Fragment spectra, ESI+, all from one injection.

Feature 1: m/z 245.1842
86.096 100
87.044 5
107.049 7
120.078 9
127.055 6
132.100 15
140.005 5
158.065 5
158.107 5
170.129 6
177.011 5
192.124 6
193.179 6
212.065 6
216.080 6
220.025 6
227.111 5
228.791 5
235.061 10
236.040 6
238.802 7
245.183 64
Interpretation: C12H25N2O3+; most likely C12H24N2O3 as [M+H]+. No structure assigned. Class: Carboxylic acids and derivatives. Estimated probability 0.83. It comes off at 2.2 min.
Peak formulas, by exact mass: 245.183 = C12H25N2O3+ precursor | 132.100 = C6H14NO2+ | 120.078 = C8H10N+ | 107.049 = C7H7O+ | 87.044 = C4H7O2+ | 86.096 = C5H12N+
Chance of each structure for C12H24N2O3 [M+H]+: Leucylleucine, CC(C)CC(N)C(=O)NC(CC(C)C)C(=O)O, p=0.07 | H-Leu-Ile-OH, CCC(C)C(NC(=O)C(N)CC(C)C)C(=O)O, p=0.05 | other, p=0.88

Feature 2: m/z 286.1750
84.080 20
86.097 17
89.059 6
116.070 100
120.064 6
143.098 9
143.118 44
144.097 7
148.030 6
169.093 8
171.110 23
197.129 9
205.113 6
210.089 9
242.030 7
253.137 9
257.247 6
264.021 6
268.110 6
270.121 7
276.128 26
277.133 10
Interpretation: C13H24N3O4+; most likely C13H23N3O4 as [M+H]+. No structure assigned. Class: Carboxylic acids and derivatives. Estimated probability 0.85. It comes off at 2.2 min.
Peak formulas, by exact mass: 143.118 = C7H15N2O+ | 120.064 = C4H10NO3+ | 116.070 = C5H10NO2+ | 89.059 = C4H9O2+ | 86.097 = C5H12N+ | 84.080 = C5H10N+
Chance of each structure for C13H23N3O4 [M+H]+: Ala-Val-Pro, CC(N)C(=O)NC(C(=O)N1CCCC1C(=O)O)C(C)C, p=0.14 | Gly-Leu-Pro, CC(C)CC(NC(=O)CN)C(=O)N1CCCC1C(=O)O, p=0.14 | CC(C)CC(N)C(=O)NCC(=O)N1CCCC1C(=O)O, p=0.10 | Gly-Ile-Pro, CCC(C)C(NC(=O)CN)C(=O)N1CCCC1C(=O)O, p=0.08 | Val-Ala-Pro, CC(NC(=O)C(N)C(C)C)C(=O)N1CCCC1C(=O)O, p=0.08 | other, p=0.46

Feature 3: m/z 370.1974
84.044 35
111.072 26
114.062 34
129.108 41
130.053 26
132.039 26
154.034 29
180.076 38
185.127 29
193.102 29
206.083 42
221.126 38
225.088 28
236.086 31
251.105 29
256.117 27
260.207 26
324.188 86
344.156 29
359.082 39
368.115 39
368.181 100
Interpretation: Losses from the precursor: CH2O2 to 324.188. Low-mass fragments fit 84.044 C4H6NO+. Often a marker: 84.044 (glutamate or glutamine fragment); isomers are possible. Ranked ion formulas (unconfirmed): C17H28N3O6+ 0.18. It comes off at 2.2 min.

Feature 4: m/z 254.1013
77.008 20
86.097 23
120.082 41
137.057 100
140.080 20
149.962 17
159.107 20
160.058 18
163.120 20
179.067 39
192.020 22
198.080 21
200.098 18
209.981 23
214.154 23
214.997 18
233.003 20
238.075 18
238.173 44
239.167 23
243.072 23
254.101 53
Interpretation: Losses from the precursor: C2H5NO2 to 179.067. It comes off at 2.2 min.

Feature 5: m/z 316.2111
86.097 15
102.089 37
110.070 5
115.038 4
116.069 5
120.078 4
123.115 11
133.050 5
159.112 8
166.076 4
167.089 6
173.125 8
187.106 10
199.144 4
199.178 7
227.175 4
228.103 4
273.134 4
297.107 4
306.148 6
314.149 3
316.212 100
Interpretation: C16H30NO5+; most likely C16H29NO5 as [M+H]+. No structure assigned. This scan alone may not settle the call. Estimated probability 0.75. It comes off at 2.2 min.
Peak formulas, by exact mass: 316.212 = C16H30NO5+ precursor | 167.089 = C6H15O5+ | 123.115 = C9H15+ | 120.078 = C8H10N+ | 116.069 = C5H10NO2+ | 115.038 = C5H7O3+ | 102.089 = C5H12NO+ | 86.097 = C5H12N+
Chance of each structure for C16H29NO5 [M+H]+: COC(=O)CCC(=O)OCCN1C(C)(C)CC(O)CC1(C)C, p=0.28 | C=C(CC(=O)OC)OOCCN1C(C)(C)CC(O)CC1(C)C, p=0.11 | other, p=0.61

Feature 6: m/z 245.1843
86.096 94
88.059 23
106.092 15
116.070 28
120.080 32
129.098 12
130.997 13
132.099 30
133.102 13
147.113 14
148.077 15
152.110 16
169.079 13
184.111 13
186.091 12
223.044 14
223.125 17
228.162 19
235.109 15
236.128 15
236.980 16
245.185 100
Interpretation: Best ion formula, uncertain: C12H25N2O3+. It comes off at 2.3 min.

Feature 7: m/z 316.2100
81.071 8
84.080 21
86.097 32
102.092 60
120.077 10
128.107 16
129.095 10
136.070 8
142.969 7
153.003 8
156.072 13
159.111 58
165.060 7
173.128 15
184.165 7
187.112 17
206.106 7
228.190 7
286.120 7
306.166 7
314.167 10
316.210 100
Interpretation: Best ion formula, uncertain: C16H30NO5+. This scan alone may not settle the call. It comes off at 2.3 min.

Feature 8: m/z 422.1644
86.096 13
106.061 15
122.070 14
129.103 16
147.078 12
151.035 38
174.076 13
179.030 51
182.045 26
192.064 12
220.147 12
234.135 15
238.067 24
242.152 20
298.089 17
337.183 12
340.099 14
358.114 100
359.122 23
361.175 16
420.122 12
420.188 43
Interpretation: Best ion formula, uncertain: C21H25N3NaO5+. Another ion of the same compound would help confirm this. Estimated probability 0.58. It comes off at 2.3 min.
Peak formulas, by exact mass: 242.152 = C16H20NO+ | 192.064 = C10H10NO3+ | 179.030 = C7H8NaO4+ | 174.076 = C7H12NO4+ | 122.070 = C6H8N3+ | 86.096 = C5H12N+

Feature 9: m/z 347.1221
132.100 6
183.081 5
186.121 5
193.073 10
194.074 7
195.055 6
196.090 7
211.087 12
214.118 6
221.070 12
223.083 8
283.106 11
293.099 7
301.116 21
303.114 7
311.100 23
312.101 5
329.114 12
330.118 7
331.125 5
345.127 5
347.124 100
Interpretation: Best ion formula, uncertain: C17H19N2O6+. Estimated probability 0.68. It comes off at 2.3 min.
Peak formulas, by exact mass: 347.124 = C17H19N2O6+ precursor | 311.100 = C17H15N2O4+ (2 H2O lost) | 301.116 = C16H17N2O4+ (CH2O2 lost) | 293.099 = C15H17O6+ (C2H2N2 lost) | 283.106 = C16H15N2O3+ (CH2O2 + H2O lost) | 223.083 = C14H11N2O+ | 221.070 = C14H9N2O+ | 211.087 = C13H11N2O+ | 195.055 = C12H7N2O+ | 193.073 = C13H9N2+ | 183.081 = C13H11O+
Chance of each structure for C17H18N2O6 [M+H]+: Nifedipine, COC(=O)C1=C(C)NC(C)=C(C(=O)OC)C1c1ccccc1[N+](=O)[O-], p=0.26 | other, p=0.74

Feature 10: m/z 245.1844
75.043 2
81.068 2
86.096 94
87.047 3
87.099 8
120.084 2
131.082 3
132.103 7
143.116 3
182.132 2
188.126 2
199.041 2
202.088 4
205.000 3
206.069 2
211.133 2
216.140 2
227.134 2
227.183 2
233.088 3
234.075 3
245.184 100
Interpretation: C12H25N2O3+; most likely C12H24N2O3 as [M+H]+. No structure assigned. Class: Carboxylic acids and derivatives. This scan alone may not settle the call. Estimated probability 0.88. It comes off at 2.3 min.
Peak formulas, by exact mass: 245.184 = C12H25N2O3+ precursor | 86.096 = C5H12N+
Chance of each structure for C12H24N2O3 [M+H]+: Leucylleucine, CC(C)CC(N)C(=O)NC(CC(C)C)C(=O)O, p=0.20 | H-Leu-Ile-OH, CCC(C)C(NC(=O)C(N)CC(C)C)C(=O)O, p=0.06 | other, p=0.74

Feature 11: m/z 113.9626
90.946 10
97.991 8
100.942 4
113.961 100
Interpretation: Likely inorganic or metal-containing ion. This scan alone may not settle the call. Estimated probability 0.68. It comes off at 2.3 min.

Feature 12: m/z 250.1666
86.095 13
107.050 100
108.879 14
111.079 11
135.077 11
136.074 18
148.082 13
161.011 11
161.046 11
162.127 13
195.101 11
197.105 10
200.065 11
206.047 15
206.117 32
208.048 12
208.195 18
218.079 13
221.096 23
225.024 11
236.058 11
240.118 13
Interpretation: Low-mass fragments fit 86.095 C5H12N+. It comes off at 2.4 min.

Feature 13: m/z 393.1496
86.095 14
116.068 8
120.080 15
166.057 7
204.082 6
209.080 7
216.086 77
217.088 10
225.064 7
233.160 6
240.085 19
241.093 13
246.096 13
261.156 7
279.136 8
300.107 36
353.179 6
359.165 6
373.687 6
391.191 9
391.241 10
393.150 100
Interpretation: Best ion formula, uncertain: C16H21N6O6+. This scan alone may not settle the call. Estimated probability 0.72. It comes off at 2.4 min.
Peak formulas, by exact mass: 393.150 = C16H21N6O6+ precursor | 300.107 = C14H14N5O3+ (C2H7NO3 lost) | 225.064 = C13H9N2O2+ | 120.080 = C8H10N+ | 86.095 = C5H12N+
Chance of each structure for C16H20N6O6 [M+H]+: COC(=O)NC(C(=O)OC)C(O)Cc1c(C)nc2n(C)c3nc[nH]c3c(=O)n12, p=0.24 | other, p=0.76

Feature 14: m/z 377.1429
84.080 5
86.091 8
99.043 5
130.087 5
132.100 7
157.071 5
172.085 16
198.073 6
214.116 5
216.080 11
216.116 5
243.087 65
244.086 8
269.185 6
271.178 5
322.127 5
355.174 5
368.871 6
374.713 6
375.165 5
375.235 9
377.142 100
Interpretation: [M+H]+ of C17H20N4O6; best candidate, uncertain: Riboflavin, Cc1cc2nc3c(=O)[nH]c(=O)nc-3n(CC(O)C(O)C(O)CO)c2cc1C. Class: Pteridines and derivatives. Estimated probability 0.58. It comes off at 2.4 min.
Peak formulas, by exact mass: 377.142 = C17H21N4O6+ precursor | 322.127 = C16H20NO6+ (CHN3 lost) | 244.086 = C16H10N3+ | 243.087 = C12H11N4O2+ | 216.080 = C16H10N+ | 214.116 = C9H16N3O3+ | 172.085 = C10H10N3+ | 157.071 = C5H9N4O2+ | 132.100 = C6H14NO2+ | 99.043 = C5H7O2+ | 84.080 = C5H10N+
Chance of each structure for C17H20N4O6 [M+H]+: Riboflavin, Cc1cc2nc3c(=O)[nH]c(=O)nc-3n(CC(O)C(O)C(O)CO)c2cc1C, p=0.58 | Cc1ccc2c(nc3c(=O)[nH]c(=O)nc-3n2CC(O)C(O)C(O)CO)c1C, p=0.09 | other, p=0.33

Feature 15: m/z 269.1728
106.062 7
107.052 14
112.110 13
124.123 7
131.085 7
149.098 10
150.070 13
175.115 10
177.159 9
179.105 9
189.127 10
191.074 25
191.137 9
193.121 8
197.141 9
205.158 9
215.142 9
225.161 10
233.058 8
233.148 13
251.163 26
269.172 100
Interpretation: Losses from the precursor: 3 H2O to 215.142. Low-mass fragments fit 112.110 C7H14N+. It comes off at 2.4 min.

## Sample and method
Species: Mus musculus
Mass spectrometer: maXis
Study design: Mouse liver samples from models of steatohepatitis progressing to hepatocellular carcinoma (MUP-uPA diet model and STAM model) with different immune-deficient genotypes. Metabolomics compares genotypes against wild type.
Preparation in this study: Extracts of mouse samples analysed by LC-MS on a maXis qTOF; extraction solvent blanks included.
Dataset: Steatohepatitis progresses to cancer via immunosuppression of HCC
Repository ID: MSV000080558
